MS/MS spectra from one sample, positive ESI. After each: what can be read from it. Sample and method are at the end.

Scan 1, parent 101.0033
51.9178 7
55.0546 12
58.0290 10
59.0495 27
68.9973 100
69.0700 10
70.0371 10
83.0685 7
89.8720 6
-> Ion formula C2H6NaOS+; adduct and structure open. Another ion of the same compound would help confirm this. Retention 19.6 min.

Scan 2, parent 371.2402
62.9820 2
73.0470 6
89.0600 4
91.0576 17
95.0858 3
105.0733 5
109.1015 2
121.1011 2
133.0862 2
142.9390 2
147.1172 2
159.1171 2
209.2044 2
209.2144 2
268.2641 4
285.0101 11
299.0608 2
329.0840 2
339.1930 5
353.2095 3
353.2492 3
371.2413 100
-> Best ion formula, uncertain: C18H36NaO6+. Another ion of the same compound would help confirm this. Retention 19.7 min.

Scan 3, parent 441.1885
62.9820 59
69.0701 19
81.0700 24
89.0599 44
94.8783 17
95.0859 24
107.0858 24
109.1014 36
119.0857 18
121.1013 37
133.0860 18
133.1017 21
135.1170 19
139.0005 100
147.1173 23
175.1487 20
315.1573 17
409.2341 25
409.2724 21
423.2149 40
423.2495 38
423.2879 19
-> Best ion formula, uncertain: C23H30NaO7+. (p = 0.57). Retention 19.7 min.

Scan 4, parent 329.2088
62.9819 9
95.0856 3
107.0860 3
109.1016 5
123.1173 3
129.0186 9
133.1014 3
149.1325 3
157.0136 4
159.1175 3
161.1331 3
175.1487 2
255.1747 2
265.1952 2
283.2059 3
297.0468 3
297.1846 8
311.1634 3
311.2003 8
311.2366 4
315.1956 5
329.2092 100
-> Best ion formula, uncertain: C19H30NaO3+. Possibly formed in the source. Retention 19.6 min.

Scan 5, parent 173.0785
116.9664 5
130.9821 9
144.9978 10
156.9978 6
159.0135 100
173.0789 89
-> Best ion formula, uncertain: C6H14NaO4+. Another ion of the same compound would help confirm this. Retention 19.6 min.

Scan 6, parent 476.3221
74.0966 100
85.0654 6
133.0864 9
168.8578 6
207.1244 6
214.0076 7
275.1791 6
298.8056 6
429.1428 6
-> Small ions: 133.0864 C6H13O3+, 85.0654 C5H9O+, 74.0966 C4H12N+. Retention 19.7 min.

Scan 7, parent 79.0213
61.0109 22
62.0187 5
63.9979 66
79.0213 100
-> C2H6OS, seen as [M+H]+; assigned to Dimethyl sulfoxide, C[S+](C)[O-]. (p = 0.90). Retention 19.7 min.
Possible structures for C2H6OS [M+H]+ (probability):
  0.90 Dimethyl sulfoxide, C[S+](C)[O-]
  0.10 something else

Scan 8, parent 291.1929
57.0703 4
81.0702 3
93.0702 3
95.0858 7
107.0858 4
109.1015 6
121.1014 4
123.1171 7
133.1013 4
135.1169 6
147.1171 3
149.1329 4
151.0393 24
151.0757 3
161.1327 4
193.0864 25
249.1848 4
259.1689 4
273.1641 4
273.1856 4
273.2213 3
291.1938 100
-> Best ion formula, uncertain: C16H28NaO3+. Another ion of the same compound would help confirm this. Retention 19.6 min.

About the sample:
Mass spectrometer: Q Exactive HF
Setting: river, Luxembourg monitoring
Method: LC-HRMS Q Exactive HF, positive mode
Extract: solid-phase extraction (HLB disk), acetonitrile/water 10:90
Material: river surface water
Title: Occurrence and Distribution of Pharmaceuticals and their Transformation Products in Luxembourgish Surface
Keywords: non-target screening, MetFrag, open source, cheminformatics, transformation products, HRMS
